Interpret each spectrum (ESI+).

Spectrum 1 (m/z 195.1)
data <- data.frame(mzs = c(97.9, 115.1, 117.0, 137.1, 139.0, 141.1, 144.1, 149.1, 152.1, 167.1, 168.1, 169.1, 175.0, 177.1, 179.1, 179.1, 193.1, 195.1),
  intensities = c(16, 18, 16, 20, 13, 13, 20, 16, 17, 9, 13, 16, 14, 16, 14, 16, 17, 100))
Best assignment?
Tentative composition C13H11N2+. A better scan would help confirm this. It comes off at 3.2 min.

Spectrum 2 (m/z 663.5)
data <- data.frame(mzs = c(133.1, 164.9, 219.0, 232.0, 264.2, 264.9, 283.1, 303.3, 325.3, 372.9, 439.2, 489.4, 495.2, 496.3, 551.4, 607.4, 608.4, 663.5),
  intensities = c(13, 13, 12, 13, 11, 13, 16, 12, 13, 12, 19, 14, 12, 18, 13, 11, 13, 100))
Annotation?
The ion is C42H64O4P+. A better scan would help confirm this. It comes off at 6.6 min.

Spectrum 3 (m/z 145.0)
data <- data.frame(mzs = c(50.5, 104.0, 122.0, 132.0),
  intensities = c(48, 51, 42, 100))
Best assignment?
Reads as inorganic or metal-containing ion. (p = 0.80). It comes off at 6.9 min.

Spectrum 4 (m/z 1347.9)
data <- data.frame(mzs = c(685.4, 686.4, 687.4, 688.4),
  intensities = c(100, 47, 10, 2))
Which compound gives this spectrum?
Tentative composition C84H126NaO8P2+. Another ion of the same compound would help confirm this. It comes off at 7.9 min.

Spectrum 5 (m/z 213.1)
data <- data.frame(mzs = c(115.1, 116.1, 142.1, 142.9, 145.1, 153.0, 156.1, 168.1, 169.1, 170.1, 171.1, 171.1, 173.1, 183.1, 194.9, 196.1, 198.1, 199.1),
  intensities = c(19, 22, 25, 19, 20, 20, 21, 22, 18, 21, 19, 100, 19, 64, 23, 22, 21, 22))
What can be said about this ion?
C14H17N2+; most likely C14H16N2 as [M+H]+. No structure assigned. It comes off at 8.9 min.

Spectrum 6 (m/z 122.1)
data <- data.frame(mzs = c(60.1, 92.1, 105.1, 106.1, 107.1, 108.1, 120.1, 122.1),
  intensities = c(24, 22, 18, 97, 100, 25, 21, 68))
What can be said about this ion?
[M+H]+ of C8H11N; best candidate, uncertain: N,N-Dimethylaniline, CN(C)c1ccccc1. It comes off at 8.9 min.

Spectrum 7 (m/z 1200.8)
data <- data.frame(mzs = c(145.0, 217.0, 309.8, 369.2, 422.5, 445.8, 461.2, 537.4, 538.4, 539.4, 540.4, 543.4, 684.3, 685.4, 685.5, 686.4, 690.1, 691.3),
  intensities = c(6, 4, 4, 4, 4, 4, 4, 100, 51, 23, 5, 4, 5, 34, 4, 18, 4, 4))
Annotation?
Tentative composition C62H110N11O12+. It comes off at 9.1 min.

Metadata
Acquired on: maXis
Preparation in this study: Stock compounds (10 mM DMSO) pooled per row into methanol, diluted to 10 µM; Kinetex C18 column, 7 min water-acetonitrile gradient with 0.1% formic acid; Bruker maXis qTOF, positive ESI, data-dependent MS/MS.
Extract: methanol
Dose: 10 µM
Run type: standard
Study: NIH Pharmacologically Active Library
Accession: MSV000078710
